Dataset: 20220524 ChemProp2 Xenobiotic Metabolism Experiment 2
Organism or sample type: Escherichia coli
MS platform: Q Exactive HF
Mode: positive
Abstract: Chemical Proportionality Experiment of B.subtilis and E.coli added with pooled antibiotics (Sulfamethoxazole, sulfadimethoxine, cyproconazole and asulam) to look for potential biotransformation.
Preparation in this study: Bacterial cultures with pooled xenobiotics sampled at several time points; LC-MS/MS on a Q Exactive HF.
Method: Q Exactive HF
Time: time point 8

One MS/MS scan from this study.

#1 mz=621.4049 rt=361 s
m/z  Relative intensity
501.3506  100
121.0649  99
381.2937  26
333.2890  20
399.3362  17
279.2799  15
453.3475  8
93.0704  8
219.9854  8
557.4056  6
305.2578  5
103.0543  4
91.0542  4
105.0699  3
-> By mass alone: 121.0649 C8H9O+, 93.0704 C7H9+.
